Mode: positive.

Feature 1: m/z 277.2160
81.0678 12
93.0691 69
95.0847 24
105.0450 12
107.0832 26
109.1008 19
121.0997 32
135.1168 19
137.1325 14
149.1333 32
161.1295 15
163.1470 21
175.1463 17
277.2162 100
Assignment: Low-mass fragments fit 163.1470 C12H19+, 121.0997 C9H13+, 109.1008 C8H13+, 95.0847 C7H11+, 93.0691 C7H9+. Retention 266 s.

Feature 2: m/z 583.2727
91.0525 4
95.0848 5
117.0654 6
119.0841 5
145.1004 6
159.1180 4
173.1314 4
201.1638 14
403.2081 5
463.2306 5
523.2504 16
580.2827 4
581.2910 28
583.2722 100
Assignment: Ion formula probably C27H44NaO12+. Another ion of the same compound would help confirm this. Retention 262 s.

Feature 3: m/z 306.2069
97.0992 3
109.1040 4
188.1068 5 C12H14NO+
191.1782 6 C14H23+
214.1230 8
229.1458 34
230.1480 5
244.1689 100 C16H22NO+
245.1732 13
287.2056 11
288.2090 3
304.2251 3
306.2057 69 precursor
Assignment: Likely formula C18H27NO3 ([M+H]+, ion C18H28NO3+). This scan alone may not settle the call. Retention 265 s.
Ranked candidates for C18H27NO3 [M+H]+: Droxypropine, CCC(=O)C1(c2ccccc2)CCN(CCOCCO)CC1 (0.34); none of these (0.66)

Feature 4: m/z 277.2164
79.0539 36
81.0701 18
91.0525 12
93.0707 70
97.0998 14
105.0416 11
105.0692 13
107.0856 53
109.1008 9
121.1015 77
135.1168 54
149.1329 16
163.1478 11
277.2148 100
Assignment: Composition C18H29O2+; not identified further. This scan alone may not settle the call. Retention 262 s.

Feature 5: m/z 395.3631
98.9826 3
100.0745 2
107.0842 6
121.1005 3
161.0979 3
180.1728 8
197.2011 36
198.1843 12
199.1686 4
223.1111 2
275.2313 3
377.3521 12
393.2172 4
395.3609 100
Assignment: Ion formula probably C24H47N2O2+. Retention 264 s.

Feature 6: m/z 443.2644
81.0687 19 C6H9+
95.0833 26
107.0830 13
117.0717 13
119.0838 36 C9H11+
121.1008 44 C9H13+
125.0978 15
133.1013 29 C10H13+
147.1160 65 C11H15+
161.1326 29
175.1477 16 C13H19+
203.1783 100 C15H23+
263.2011 24
323.2193 13 C19H31O4+
Assignment: Ion formula probably C23H39O8+. This scan alone may not settle the call. Retention 275 s.

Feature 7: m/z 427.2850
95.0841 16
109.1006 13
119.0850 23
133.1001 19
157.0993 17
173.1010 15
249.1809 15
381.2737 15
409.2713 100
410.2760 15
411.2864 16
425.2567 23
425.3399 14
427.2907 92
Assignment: Neutral losses: H2O to 409.2713. Low-mass fragments fit 133.1001 C10H13+, 119.0850 C9H11+, 109.1006 C8H13+. Retention 266 s.

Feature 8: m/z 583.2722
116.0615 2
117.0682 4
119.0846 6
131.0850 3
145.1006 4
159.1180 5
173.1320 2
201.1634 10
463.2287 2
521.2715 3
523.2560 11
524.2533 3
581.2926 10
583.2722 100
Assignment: Ion formula probably C27H44NaO12+. Another ion of the same compound would help confirm this. Retention 261 s.

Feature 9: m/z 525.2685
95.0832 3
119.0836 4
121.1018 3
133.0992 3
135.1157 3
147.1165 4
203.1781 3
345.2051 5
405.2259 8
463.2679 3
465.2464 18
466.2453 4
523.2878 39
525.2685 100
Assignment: Neutral losses: C2H4O2 to 465.2464, C6H12O6 to 345.2051. Low-mass fragments fit 147.1165 C11H15+, 135.1157 C10H15+. Retention 273 s.

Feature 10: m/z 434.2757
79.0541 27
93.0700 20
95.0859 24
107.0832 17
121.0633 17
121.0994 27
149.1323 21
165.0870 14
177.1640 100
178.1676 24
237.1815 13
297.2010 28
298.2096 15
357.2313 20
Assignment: Ion formula probably C21H40NO8+. Retention 268 s.

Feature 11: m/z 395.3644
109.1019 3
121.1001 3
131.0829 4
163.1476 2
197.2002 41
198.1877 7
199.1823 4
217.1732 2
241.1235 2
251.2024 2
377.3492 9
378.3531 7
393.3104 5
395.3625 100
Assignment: Low-mass fragments fit 163.1476 C12H19+, 121.1001 C9H13+. Ranked ion formulas (unconfirmed): C24H47N2O2+ (score 0.14, explains 35%). Retention 265 s.

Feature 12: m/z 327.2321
81.0686 23 C6H9+
91.0537 9 C7H7+
93.0704 14
95.0844 12 C7H11+
109.1001 10 C8H13+
121.0638 100 C8H9O+
135.1160 39 C10H15+
147.0791 15 C10H11O+
167.0826 9
173.0959 12 C12H13O+
175.1499 14
269.1877 21 C19H25O+
309.2289 11
327.2323 18 precursor
Assignment: Likely formula C22H30O2 ([M+H]+, ion C22H31O2+). Likely class: Steroids and steroid derivatives. Retention 276 s.
Ranked candidates for C22H30O2 [M+H]+: CC(C=O)C1CCC2C3CCC4=CC(=O)C=CC4(C)C3CCC12C (0.26); C=CCOC1CCC2C3CCc4cc(OC)ccc4C3CCC12C (0.03); none of these (0.71)

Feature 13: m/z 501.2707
81.0685 7 C6H9+
95.0851 8 C7H11+
107.0853 6 C8H11+
117.0708 10
119.0867 14
121.1000 9 C9H13+
131.0851 14 C10H11+
133.0998 8 C10H13+
145.1017 17
173.1318 7 C13H17+
201.1628 100 C15H21+
202.1673 11
203.1742 6
499.3557 8
Assignment: Likely formula C25H40O10 ([M+H]+, ion C25H41O10+). Retention 260 s.

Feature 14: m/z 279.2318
81.0687 100 C6H9+
93.0685 24 C7H9+
94.0728 14
95.0838 44
105.0712 19
109.0996 44 C8H13+
123.1159 15 C9H15+
133.1001 13 C10H13+
136.1217 19
149.0261 14
151.1477 18 C11H19+
223.1726 13
237.1816 14
279.2299 63 precursor
Assignment: Composition C18H31O2+; not identified further. Retention 266 s.

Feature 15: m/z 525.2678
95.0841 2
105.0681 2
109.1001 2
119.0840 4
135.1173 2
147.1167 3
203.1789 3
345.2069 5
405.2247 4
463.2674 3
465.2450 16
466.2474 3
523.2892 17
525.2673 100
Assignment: Neutral losses: C2H4O2 to 465.2450. Low-mass fragments fit 119.0840 C9H11+, 109.1001 C8H13+. Retention 274 s.

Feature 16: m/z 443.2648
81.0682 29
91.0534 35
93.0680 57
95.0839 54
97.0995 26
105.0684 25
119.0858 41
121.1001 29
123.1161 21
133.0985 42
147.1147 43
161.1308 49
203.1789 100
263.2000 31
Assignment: Ion formula probably C23H39O8+. This scan alone may not settle the call. Retention 275 s.

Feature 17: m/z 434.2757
81.0697 16 C6H9+
93.0670 18
95.0843 53 C7H11+
99.0794 16 C6H11O+
107.0847 16 C8H11+
109.0994 21
121.1004 37 C9H13+
135.1168 30 C10H15+
177.1638 100
237.1860 40
255.1966 14 C18H25N+•
295.2240 14 C18H31O3+
297.2029 30 C17H29O4+
357.2261 33 C19H33O6+
Assignment: Likely formula C21H36O8 ([M+NH4]+, ion C21H40NO8+). Likely class: Carboxylic acids and derivatives. Retention 267 s.
Ranked candidates for C21H36O8 [M+NH4]+: [7-acetyloxy-4,4-bis(3-acetyloxypropyl)heptyl] acetate, CC(=O)OCCCC(CCCOC(C)=O)(CCCOC(C)=O)CCCOC(C)=O (0.07); [(2S,3S,4R)-2,3,4-triacetyloxytridecyl] acetate, CCCCCCCCCC(OC(C)=O)C(OC(C)=O)C(COC(C)=O)OC(C)=O (0.05); none of these (0.88)

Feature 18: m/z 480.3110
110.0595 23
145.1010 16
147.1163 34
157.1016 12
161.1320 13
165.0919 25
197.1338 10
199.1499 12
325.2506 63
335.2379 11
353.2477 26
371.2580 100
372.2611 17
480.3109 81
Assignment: Low-mass fragments fit 161.1320 C12H17+, 147.1163 C11H15+, 145.1010 C11H13+, 110.0595 C6H8NO+. Retention 275 s.

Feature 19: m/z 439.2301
79.0528 4 C6H7+
81.0688 4 C6H9+
93.0687 2 C7H9+
95.0845 4 C7H11+
107.0859 2
109.1000 2 C8H13+
121.0990 5
177.1627 6 C13H21+
299.2533 3
319.1833 6
379.2103 18 C21H31O6+
380.2109 5
437.2488 11
439.2296 100 precursor
Assignment: Ion formula probably C21H36NaO8+. This scan alone may not settle the call. Retention 269 s.

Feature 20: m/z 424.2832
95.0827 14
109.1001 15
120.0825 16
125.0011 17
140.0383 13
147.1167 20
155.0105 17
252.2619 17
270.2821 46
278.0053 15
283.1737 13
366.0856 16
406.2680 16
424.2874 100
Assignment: Low-mass fragments fit 147.1167 C11H15+, 109.1001 C8H13+. Retention 273 s.

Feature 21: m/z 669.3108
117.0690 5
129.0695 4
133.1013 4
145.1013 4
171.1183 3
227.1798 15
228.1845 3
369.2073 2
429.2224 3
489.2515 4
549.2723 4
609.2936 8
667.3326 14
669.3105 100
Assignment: Low-mass fragments fit 129.0695 C10H9+, 117.0690 C9H9+. Retention 271 s.

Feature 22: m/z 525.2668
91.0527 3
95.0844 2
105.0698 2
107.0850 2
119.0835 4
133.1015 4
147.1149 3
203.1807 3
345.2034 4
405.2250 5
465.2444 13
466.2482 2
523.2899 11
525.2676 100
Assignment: Neutral losses: C2H4O2 to 465.2444, C6H12O6 to 345.2034. Low-mass fragments fit 107.0850 C8H11+, 105.0698 C8H9+, 95.0844 C7H11+. Retention 274 s.

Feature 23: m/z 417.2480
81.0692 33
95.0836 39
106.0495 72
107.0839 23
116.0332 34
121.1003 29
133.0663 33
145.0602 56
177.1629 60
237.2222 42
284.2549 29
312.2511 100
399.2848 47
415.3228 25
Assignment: Ion formula probably C21H37O8+. Retention 268 s.

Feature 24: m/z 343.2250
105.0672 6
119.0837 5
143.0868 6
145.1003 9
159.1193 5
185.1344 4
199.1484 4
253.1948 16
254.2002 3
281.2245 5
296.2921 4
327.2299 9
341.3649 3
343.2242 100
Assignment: Low-mass fragments fit 145.1003 C11H13+. Retention 274 s.

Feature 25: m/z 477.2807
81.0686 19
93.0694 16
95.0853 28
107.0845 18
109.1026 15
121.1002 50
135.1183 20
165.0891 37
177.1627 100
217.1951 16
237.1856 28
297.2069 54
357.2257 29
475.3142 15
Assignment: Low-mass fragments fit 121.1002 C9H13+, 107.0845 C8H11+, 95.0853 C7H11+, 93.0694 C7H9+. Retention 267 s.

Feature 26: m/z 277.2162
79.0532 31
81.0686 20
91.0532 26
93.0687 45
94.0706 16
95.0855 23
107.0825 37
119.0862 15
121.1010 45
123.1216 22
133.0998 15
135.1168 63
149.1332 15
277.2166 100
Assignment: Low-mass fragments fit 133.0998 C10H13+, 121.1010 C9H13+, 95.0855 C7H11+, 93.0687 C7H9+, 91.0532 C7H7+, 81.0686 C6H9+, 79.0532 C6H7+. Retention 263 s.

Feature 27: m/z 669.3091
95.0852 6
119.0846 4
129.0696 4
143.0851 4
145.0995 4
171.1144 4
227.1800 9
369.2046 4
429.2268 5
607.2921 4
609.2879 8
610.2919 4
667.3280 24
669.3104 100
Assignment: Low-mass fragments fit 145.0995 C11H13+, 143.0851 C11H11+, 129.0696 C10H9+, 119.0846 C9H11+, 95.0852 C7H11+. Retention 272 s.

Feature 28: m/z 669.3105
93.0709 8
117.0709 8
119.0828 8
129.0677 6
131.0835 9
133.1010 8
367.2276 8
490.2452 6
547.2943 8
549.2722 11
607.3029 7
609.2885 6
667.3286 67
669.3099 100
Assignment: Low-mass fragments fit 133.1010 C10H13+. Retention 264 s.

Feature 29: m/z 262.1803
133.1032 2
146.0585 2 C9H8NO+
160.0743 2 C10H10NO+
173.0794 2
174.0871 1
188.1016 1
201.1129 3
214.1224 5
215.1236 1
229.1461 19
230.1500 3
244.1686 33 C16H22NO+
245.1723 4
262.1795 100 precursor
Assignment: Composition C16H24NO2+; not identified further. This scan alone may not settle the call. Retention 264 s.

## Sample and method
Source: Homo sapiens
Acquired on: maXis
Preparation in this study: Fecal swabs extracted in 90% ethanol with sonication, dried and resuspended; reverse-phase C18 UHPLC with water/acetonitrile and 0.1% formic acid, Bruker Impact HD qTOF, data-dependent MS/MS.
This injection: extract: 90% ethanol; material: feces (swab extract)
Title: AMG 500 09202016
Accession: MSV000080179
